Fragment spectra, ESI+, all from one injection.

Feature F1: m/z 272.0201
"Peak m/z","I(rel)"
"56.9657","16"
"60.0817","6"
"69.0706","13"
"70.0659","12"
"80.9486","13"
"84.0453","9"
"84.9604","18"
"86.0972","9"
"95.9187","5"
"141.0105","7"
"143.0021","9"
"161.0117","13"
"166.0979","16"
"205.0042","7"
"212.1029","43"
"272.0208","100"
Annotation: Low-mass fragments fit 70.0659 C4H8N+, 69.0706 C5H9+, 60.0817 C3H10N+. Possible markers: 70.0659 (proline immonium). No formula scored well. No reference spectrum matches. Retention time: 0.6 min.

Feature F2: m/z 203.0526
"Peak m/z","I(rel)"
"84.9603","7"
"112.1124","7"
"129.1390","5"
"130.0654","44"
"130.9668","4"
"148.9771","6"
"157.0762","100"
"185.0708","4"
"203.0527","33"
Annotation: Low-mass fragments fit 157.0762 C10H9N2+, 130.0654 C9H8N+. Possible markers: 130.0654 (indole methylene). No formula scored well. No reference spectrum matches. Retention time: 0.7 min.

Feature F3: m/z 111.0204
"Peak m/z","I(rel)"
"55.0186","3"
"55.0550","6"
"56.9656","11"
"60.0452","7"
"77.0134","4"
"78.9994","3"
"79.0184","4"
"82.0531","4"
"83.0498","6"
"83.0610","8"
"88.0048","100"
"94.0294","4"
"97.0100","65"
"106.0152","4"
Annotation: No formula scored well. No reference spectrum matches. Retention time: 0.7 min.

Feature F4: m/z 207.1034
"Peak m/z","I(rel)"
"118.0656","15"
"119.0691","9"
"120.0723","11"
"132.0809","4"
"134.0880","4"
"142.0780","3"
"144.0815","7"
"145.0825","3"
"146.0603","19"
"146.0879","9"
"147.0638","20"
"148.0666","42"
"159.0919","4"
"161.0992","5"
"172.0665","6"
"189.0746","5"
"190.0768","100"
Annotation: The ion is C11H13N2O2+. What was isolated is the M+2 isotope of that ion. Retention time: 1.3 min.

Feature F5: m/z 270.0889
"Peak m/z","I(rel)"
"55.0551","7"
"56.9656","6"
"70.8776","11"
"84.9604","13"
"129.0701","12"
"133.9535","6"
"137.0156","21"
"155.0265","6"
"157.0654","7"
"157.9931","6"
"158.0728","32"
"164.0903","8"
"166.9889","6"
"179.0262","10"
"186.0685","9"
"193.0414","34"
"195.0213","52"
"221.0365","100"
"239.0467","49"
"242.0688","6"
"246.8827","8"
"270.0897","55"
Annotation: Mass differences fit C3H9NO2 to 179.0262, C2H8NO4P to 129.0701. Formula candidates: C12H17NO4P+ 0.53. Under C12H17NO4P+: fragments: 239.0467 C11H12O4P+, 221.0365 C11H10O3P+, 195.0213 C9H8O3P+, 157.0654 C11H9O+, 129.0701 C10H9+, 55.0551 C4H7+. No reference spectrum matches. Retention time: 1.8 min.

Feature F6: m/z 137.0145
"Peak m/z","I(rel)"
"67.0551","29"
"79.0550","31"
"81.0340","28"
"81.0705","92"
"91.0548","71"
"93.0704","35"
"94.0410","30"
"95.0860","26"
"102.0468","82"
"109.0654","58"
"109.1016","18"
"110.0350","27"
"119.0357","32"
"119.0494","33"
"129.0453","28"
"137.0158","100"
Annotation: No formula scored well. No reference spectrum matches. Retention time: 2.3 min.

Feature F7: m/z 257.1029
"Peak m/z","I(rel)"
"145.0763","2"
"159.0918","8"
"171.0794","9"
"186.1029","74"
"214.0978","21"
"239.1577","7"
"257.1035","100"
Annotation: [M+H]+ of C13H12N4O2, probably Lumiflavin, Cc1cc2nc3c(O)nc(=O)nc-3n(C)c2cc1C. Likely class: Pteridines and derivatives. Retention time: 2.3 min.
Ranked candidates for C13H12N4O2 [M+H]+: Lumiflavin, Cc1cc2nc3c(O)nc(=O)nc-3n(C)c2cc1C, p=0.80; not listed, p=0.20
Fragment ions: 159.0918 C10H11N2+ (loss of C3H2N2O2); 171.0794 C10H9N3+•; 186.1029 C11H12N3+ (loss of C2HNO2); 214.0978 C12H12N3O+ (loss of HNCO); 257.1035 precursor

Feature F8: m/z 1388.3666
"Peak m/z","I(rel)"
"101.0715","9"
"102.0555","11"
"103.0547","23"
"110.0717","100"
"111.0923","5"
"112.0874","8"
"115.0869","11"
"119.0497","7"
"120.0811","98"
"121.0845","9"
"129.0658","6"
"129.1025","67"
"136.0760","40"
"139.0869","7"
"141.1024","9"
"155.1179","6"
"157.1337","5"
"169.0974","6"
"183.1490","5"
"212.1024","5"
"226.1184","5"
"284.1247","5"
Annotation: Low-mass fragments fit 129.0658 C5H9N2O2+, 120.0811 C8H10N+, 115.0869 C5H11N2O+, 112.0874 C5H10N3+, 111.0923 C6H11N2+, 110.0717 C5H8N3+, 103.0547 C8H7+, 102.0555 C4H8NO2+, 101.0715 C4H9N2O+. Possible markers: 120.0811 (phenylalanine immonium), 110.0717 (histidine immonium). No formula scored well. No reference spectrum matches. Retention time: 2.4 min.

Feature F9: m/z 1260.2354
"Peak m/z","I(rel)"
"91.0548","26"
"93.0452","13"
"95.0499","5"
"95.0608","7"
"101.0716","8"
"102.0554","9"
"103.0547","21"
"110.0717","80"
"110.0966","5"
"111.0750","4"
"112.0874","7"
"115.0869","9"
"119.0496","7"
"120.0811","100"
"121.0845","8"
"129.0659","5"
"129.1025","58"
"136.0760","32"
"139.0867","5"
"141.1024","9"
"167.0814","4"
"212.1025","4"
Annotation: Low-mass fragments fit 120.0811 C8H10N+, 115.0869 C5H11N2O+, 112.0874 C5H10N3+, 110.0717 C5H8N3+, 103.0547 C8H7+, 102.0554 C4H8NO2+, 101.0716 C4H9N2O+, 95.0608 C5H7N2+, 95.0499 C6H7O+, 93.0452 C5H5N2+, 91.0548 C7H7+. Possible markers: 120.0811 (phenylalanine immonium), 110.0717 (histidine immonium), 91.0548 (benzyl or tropylium). No formula scored well. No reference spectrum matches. Retention time: 2.4 min.

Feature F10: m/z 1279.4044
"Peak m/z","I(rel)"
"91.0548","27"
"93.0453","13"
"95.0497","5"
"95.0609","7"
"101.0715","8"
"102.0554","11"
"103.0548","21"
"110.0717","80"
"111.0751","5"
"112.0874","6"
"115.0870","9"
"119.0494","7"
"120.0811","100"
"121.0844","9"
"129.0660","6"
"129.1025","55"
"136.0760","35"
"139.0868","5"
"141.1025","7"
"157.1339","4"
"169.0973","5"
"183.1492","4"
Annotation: Low-mass fragments fit 129.0660 C5H9N2O2+, 120.0811 C8H10N+, 115.0870 C5H11N2O+, 112.0874 C5H10N3+, 110.0717 C5H8N3+, 103.0548 C8H7+, 102.0554 C4H8NO2+, 101.0715 C4H9N2O+, 95.0609 C5H7N2+, 93.0453 C5H5N2+, 91.0548 C7H7+. Possible markers: 120.0811 (phenylalanine immonium), 110.0717 (histidine immonium), 91.0548 (benzyl or tropylium). No formula scored well. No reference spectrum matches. Retention time: 2.5 min.

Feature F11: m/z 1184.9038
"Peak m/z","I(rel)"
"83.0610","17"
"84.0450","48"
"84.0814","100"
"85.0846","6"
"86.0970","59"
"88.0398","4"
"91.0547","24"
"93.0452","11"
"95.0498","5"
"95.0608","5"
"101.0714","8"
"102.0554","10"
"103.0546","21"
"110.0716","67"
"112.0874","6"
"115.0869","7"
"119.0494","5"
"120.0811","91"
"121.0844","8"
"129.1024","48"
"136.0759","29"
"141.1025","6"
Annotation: Low-mass fragments fit 120.0811 C8H10N+, 115.0869 C5H11N2O+, 112.0874 C5H10N3+, 110.0716 C5H8N3+, 103.0546 C8H7+, 102.0554 C4H8NO2+, 101.0714 C4H9N2O+, 95.0608 C5H7N2+, 93.0452 C5H5N2+, 91.0547 C7H7+, 86.0970 C5H12N+, 84.0814 C5H10N+, 84.0450 C4H6NO+, 83.0610 C4H7N2+. Possible markers: 120.0811 (phenylalanine immonium), 110.0716 (histidine immonium), 91.0547 (benzyl or tropylium). No formula scored well. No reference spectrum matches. Retention time: 2.5 min.

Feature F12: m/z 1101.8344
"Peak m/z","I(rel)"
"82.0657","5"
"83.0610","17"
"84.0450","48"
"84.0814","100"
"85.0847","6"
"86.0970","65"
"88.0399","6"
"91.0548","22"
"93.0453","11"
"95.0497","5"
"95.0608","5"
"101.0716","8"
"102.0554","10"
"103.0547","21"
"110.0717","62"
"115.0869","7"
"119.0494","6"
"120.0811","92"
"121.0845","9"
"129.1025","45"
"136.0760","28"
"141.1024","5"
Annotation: Low-mass fragments fit 120.0811 C8H10N+, 115.0869 C5H11N2O+, 110.0717 C5H8N3+, 103.0547 C8H7+, 102.0554 C4H8NO2+, 101.0716 C4H9N2O+, 95.0608 C5H7N2+, 95.0497 C6H7O+, 93.0453 C5H5N2+, 91.0548 C7H7+, 88.0399 C3H6NO2+, 86.0970 C5H12N+, 84.0814 C5H10N+, 84.0450 C4H6NO+, 83.0610 C4H7N2+. Possible markers: 120.0811 (phenylalanine immonium), 110.0717 (histidine immonium), 91.0548 (benzyl or tropylium). No formula scored well. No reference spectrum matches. Retention time: 2.5 min.

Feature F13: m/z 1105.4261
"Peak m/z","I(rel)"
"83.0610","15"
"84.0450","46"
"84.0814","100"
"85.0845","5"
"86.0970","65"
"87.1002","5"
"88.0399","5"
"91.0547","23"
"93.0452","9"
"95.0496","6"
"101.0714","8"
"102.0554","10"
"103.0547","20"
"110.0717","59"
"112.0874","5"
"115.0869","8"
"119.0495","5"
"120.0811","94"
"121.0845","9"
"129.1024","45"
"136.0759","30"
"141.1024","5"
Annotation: Low-mass fragments fit 120.0811 C8H10N+, 115.0869 C5H11N2O+, 110.0717 C5H8N3+, 103.0547 C8H7+, 102.0554 C4H8NO2+, 101.0714 C4H9N2O+, 95.0496 C6H7O+, 93.0452 C5H5N2+, 91.0547 C7H7+, 88.0399 C3H6NO2+, 86.0970 C5H12N+, 84.0814 C5H10N+, 84.0450 C4H6NO+, 83.0610 C4H7N2+. Possible markers: 120.0811 (phenylalanine immonium), 110.0717 (histidine immonium), 91.0547 (benzyl or tropylium). No formula scored well. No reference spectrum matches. Retention time: 2.5 min.

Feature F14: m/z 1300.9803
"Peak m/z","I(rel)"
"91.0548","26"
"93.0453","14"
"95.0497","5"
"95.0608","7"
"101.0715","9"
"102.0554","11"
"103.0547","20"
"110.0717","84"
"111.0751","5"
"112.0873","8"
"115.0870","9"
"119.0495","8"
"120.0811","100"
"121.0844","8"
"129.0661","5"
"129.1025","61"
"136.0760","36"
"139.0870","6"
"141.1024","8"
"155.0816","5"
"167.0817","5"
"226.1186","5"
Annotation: Low-mass fragments fit 129.0661 C5H9N2O2+, 120.0811 C8H10N+, 115.0870 C5H11N2O+, 112.0873 C5H10N3+, 110.0717 C5H8N3+, 103.0547 C8H7+, 102.0554 C4H8NO2+, 101.0715 C4H9N2O+, 95.0608 C5H7N2+, 93.0453 C5H5N2+, 91.0548 C7H7+. Possible markers: 120.0811 (phenylalanine immonium), 110.0717 (histidine immonium), 91.0548 (benzyl or tropylium). No formula scored well. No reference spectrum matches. Retention time: 2.5 min.

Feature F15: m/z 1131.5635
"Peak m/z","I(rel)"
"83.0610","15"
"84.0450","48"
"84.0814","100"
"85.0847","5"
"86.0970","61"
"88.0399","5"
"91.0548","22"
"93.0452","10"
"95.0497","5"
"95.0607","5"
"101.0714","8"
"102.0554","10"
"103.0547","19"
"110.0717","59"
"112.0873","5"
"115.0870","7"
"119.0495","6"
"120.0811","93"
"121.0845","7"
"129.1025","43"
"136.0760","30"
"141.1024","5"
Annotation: Best ion formula, uncertain: C63H75N10O10+. Likely class: Carboxylic acids and derivatives. Retention time: 2.5 min.
Fragment ions: 83.0610 C4H7N2+; 84.0450 C4H6NO+; 84.0814 C5H10N+; 86.0970 C5H12N+; 88.0399 C3H6NO2+; 91.0548 C7H7+; 93.0452 C5H5N2+; 95.0497 C6H7O+; 95.0607 C5H7N2+; 101.0714 C4H9N2O+; 102.0554 C4H8NO2+; 103.0547 C8H7+; 110.0717 C5H8N3+; 112.0873 C5H10N3+; 115.0870 C5H11N2O+; 119.0495 C8H7O+; 120.0811 C8H10N+; 129.1025 C6H13N2O+; 136.0760 C8H10NO+; 141.1024 C7H13N2O+

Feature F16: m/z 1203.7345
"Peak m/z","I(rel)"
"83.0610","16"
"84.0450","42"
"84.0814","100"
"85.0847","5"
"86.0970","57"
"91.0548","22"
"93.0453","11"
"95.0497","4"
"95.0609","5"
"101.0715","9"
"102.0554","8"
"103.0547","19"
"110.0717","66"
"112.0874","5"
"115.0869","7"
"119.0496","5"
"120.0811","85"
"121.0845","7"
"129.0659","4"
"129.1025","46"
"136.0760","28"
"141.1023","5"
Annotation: Low-mass fragments fit 120.0811 C8H10N+, 115.0869 C5H11N2O+, 110.0717 C5H8N3+, 103.0547 C8H7+, 102.0554 C4H8NO2+, 101.0715 C4H9N2O+, 95.0609 C5H7N2+, 93.0453 C5H5N2+, 91.0548 C7H7+, 86.0970 C5H12N+, 84.0814 C5H10N+, 84.0450 C4H6NO+, 83.0610 C4H7N2+. Possible markers: 120.0811 (phenylalanine immonium), 110.0717 (histidine immonium), 91.0548 (benzyl or tropylium). No formula scored well. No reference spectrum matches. Retention time: 2.5 min.

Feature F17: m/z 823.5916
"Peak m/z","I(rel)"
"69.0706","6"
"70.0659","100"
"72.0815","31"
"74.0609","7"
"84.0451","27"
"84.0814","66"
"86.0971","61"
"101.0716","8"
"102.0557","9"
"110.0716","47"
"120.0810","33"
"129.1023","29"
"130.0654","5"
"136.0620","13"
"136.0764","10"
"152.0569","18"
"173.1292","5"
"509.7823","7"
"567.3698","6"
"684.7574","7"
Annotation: Low-mass fragments fit 173.1292 C8H17N2O2+, 136.0764 C8H10NO+, 130.0654 C9H8N+, 120.0810 C8H10N+, 110.0716 C5H8N3+, 102.0557 C4H8NO2+, 101.0716 C4H9N2O+, 86.0971 C5H12N+, 84.0814 C5H10N+, 84.0451 C4H6NO+, 74.0609 C3H8NO+, 72.0815 C4H10N+, 70.0659 C4H8N+, 69.0706 C5H9+. Possible markers: 120.0810 (phenylalanine immonium), 110.0716 (histidine immonium), 86.0971 (leucine or isoleucine immonium). No formula scored well. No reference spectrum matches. Retention time: 2.5 min.

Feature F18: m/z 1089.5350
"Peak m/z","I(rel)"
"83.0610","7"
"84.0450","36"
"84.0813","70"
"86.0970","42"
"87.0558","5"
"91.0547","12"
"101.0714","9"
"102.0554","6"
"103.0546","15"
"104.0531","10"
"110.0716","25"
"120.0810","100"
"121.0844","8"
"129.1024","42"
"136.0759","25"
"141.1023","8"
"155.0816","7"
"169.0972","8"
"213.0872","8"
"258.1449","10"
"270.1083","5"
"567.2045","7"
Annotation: Low-mass fragments fit 120.0810 C8H10N+, 110.0716 C5H8N3+, 103.0546 C8H7+, 102.0554 C4H8NO2+, 101.0714 C4H9N2O+, 91.0547 C7H7+, 87.0558 C3H7N2O+, 86.0970 C5H12N+, 84.0813 C5H10N+, 84.0450 C4H6NO+, 83.0610 C4H7N2+. Possible markers: 120.0810 (phenylalanine immonium), 110.0716 (histidine immonium), 86.0970 (leucine or isoleucine immonium). No formula scored well. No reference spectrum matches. Retention time: 2.6 min.

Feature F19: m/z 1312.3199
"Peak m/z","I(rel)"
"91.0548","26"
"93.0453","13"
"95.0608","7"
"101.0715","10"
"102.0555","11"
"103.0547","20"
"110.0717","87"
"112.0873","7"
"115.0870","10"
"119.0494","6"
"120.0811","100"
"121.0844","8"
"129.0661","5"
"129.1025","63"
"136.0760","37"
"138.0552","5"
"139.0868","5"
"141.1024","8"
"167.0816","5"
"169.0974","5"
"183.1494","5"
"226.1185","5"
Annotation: Low-mass fragments fit 129.0661 C5H9N2O2+, 120.0811 C8H10N+, 115.0870 C5H11N2O+, 112.0873 C5H10N3+, 110.0717 C5H8N3+, 103.0547 C8H7+, 102.0555 C4H8NO2+, 101.0715 C4H9N2O+, 95.0608 C5H7N2+, 93.0453 C5H5N2+, 91.0548 C7H7+. Possible markers: 120.0811 (phenylalanine immonium), 110.0717 (histidine immonium), 91.0548 (benzyl or tropylium). No formula scored well. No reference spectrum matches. Retention time: 2.6 min.

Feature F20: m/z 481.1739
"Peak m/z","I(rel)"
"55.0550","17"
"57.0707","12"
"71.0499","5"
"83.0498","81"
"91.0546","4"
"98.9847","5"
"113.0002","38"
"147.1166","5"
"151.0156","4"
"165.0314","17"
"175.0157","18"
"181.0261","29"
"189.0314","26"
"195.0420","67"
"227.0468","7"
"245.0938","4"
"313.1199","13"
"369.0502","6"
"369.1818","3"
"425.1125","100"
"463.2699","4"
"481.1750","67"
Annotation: Mass differences fit C4H8 to 425.1125. Low-mass fragments fit 83.0498 C5H7O+, 71.0499 C4H7O+, 57.0707 C4H9+, 55.0550 C4H7+. No formula scored well. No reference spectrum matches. Retention time: 2.7 min.

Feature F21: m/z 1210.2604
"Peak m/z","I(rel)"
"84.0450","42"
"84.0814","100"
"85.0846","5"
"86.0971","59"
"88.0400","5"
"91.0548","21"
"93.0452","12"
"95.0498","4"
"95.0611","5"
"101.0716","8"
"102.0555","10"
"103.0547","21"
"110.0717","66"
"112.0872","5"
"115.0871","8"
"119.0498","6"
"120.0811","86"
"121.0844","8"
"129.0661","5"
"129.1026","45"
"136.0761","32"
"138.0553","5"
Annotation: Low-mass fragments fit 136.0761 C8H10NO+, 120.0811 C8H10N+, 115.0871 C5H11N2O+, 110.0717 C5H8N3+, 103.0547 C8H7+, 102.0555 C4H8NO2+, 101.0716 C4H9N2O+, 95.0611 C5H7N2+, 93.0452 C5H5N2+, 91.0548 C7H7+, 86.0971 C5H12N+, 84.0814 C5H10N+, 84.0450 C4H6NO+. Possible markers: 136.0761 (tyrosine immonium), 120.0811 (phenylalanine immonium), 110.0717 (histidine immonium). No formula scored well. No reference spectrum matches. Retention time: 2.7 min.

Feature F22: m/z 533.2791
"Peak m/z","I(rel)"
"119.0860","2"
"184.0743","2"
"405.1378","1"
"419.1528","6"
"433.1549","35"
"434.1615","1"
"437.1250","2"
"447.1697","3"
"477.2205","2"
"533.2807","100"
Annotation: Ion C35H37N2O3+, likely [M+H]+ of C35H36N2O3; structure open. Likely class: Benzopyrans. Retention time: 3.2 min.
Ranked candidates for C35H36N2O3 [M+H]+: 2-Anilino-3-methyl-6-(dibutylamino)fluoran, CCCCN(CCCC)c1ccc2c(c1)Oc1cc(C)c(Nc3ccccc3)cc1C21OC(=O)c2ccccc21, p=0.30; CCCCN(CCCC)c1ccc2c(c1)Oc1cc(Nc3ccccc3)c(C)cc1C21OC(=O)c2ccccc21, p=0.05; CCCCN(CCCC)c1ccc2c(c1)C1(OC(=O)c3ccccc31)c1cc(Nc3ccccc3)c(C)cc1O2, p=0.03; not listed, p=0.62
Fragment ions: 119.0860 C9H11+; 419.1528 C28H21NO3+•; 433.1549 C28H21N2O3+ (loss of C7H16); 477.2205 C31H29N2O3+ (loss of C4H8); 533.2807 precursor

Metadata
Species: Mus musculus
Acquired on: Q Exactive Plus
Health: influenza
Treatment: influenza A virus infection
Extract: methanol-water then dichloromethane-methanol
Material: plasma
Latitude and longitude as deposited: 35.19 N, 97.44 W
Method: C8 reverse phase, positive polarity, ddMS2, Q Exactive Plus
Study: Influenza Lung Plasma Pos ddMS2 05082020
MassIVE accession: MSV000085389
